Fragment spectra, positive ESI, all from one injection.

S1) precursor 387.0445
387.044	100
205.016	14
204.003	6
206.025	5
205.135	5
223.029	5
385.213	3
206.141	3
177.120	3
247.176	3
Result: Composition C16H16N2NaO4S2+; not identified further. Another ion of the same compound would help confirm this. RT 3.0 min.

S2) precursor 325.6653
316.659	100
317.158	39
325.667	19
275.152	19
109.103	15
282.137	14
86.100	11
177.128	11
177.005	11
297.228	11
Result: By mass alone: 109.103 C8H13+. RT 4.3 min.

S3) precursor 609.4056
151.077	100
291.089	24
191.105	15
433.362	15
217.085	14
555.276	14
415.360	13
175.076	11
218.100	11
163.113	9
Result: Unknown. RT 6.5 min.

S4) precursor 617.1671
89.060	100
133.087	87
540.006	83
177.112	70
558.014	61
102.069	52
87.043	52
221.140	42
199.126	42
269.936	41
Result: By mass alone: 89.060 C4H9O2+, 87.043 C4H7O2+. Often a marker: 89.060 (polyethylene glycol unit); isomers are possible. RT 4.2 min.

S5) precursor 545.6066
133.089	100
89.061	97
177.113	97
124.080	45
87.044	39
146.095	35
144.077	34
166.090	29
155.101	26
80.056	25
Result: By mass alone: 89.061 C4H9O2+, 87.044 C4H7O2+. Often a marker: 89.061 (polyethylene glycol unit); isomers are possible. RT 4.3 min.

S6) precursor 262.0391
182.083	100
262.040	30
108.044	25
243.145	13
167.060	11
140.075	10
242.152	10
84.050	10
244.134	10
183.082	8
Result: C9H12NO6S+; most likely C9H11NO6S as [M+H]+. No structure assigned. Confidence 0.76. RT 0.6 min.
Ranked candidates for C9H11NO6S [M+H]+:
- 2-methoxyacetaminophen sulfate, COc1cc(OS(=O)(=O)O)ccc1NC(C)=O 20%
- (4-acetamido-2-methoxyphenyl) hydrogen sulfate, COc1cc(NC(C)=O)ccc1OS(=O)(=O)O 5%
- other 75%
Assigned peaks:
- 262.040: C9H12NO6S+ precursor
- 182.083: C9H12NO3+ loss of SO3
- 108.044: C6H6NO+

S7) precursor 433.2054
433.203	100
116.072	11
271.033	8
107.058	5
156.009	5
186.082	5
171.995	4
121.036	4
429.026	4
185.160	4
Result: By mass alone: 116.072 C5H10NO2+. RT 2.2 min.

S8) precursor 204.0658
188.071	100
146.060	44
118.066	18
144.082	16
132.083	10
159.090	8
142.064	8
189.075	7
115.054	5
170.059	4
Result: Composition C11H10NO3+; not identified further. RT 1.0 min.

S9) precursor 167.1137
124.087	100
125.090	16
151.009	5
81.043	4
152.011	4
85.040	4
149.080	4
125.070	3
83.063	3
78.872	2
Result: Tentative composition C7H12N5+. What was isolated is the M+1 isotope of that ion. Confidence 0.53. RT 10.1 min.

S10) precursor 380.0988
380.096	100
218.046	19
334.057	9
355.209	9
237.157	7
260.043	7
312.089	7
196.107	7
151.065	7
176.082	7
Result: Mass differences fit C2H6O to 334.057, C6H10O5 to 218.046. RT 1.0 min.

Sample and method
Species: Homo sapiens
Acquired on: impact
Study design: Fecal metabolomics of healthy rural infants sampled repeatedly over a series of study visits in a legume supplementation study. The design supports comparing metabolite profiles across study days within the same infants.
Clinical group: healthy
Time: day 6
Method: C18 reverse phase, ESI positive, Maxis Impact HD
Extract: ethanol-water (9:1)
Material: feces
Dataset: Malawi Legume Study
Accession: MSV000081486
